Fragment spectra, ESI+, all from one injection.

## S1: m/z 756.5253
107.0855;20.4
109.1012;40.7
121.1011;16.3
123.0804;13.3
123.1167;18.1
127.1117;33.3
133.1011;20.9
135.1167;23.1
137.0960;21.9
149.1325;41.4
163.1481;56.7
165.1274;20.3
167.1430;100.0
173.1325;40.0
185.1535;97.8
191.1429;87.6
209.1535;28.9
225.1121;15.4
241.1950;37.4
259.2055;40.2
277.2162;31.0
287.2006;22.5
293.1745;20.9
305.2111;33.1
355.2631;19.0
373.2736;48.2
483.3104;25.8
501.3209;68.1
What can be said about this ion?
By mass alone: 173.1325 C13H17+, 167.1430 C11H19O+, 163.1481 C12H19+, 149.1325 C11H17+, 137.0960 C9H13O+, 135.1167 C10H15+, 127.1117 C8H15O+, 109.1012 C8H13+. tR 5.9 min.

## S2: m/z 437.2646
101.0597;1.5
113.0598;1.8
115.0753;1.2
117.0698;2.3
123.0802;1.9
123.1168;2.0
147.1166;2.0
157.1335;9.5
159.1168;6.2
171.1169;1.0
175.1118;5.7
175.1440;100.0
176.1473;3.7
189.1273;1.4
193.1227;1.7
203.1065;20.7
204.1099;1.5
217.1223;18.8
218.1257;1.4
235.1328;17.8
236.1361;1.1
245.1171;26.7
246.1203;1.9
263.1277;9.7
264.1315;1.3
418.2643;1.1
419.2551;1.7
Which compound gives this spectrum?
Fragment formulas: 263.1277 C15H19O4+, 245.1171 C15H17O3+, 235.1328 C14H19O3+, 217.1223 C14H17O2+, 203.1065 C13H15O2+, 175.1440 C8H19N2O2+. Best ion formula, uncertain: C23H37N2O6+. Estimated probability 0.55. tR 5.9 min.

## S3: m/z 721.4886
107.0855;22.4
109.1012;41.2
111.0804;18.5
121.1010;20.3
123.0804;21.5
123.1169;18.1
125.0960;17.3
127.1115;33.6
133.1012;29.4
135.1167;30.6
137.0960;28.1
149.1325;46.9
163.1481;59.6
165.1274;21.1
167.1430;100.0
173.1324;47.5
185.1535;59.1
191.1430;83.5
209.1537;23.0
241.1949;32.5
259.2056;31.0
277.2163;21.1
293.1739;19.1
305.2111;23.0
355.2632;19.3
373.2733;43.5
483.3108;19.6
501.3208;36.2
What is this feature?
Tentative formulas, best first: C41H69O10+, score 0.67. Top candidate: [M+H]+ of C41H68O10. Under C41H69O10+: peaks explained: 191.1430 C13H19O+, 167.1430 C11H19O+, 163.1481 C12H19+. tR 5.9 min.

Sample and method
Species: Streptomyces sp.
Instrument: Q Exactive
Sample metadata: method: C18 reversed phase, positive mode DDA, Q Exactive; medium: ISP-2 agar; material: culture extract; extract: methanol; time: 14 days
Title: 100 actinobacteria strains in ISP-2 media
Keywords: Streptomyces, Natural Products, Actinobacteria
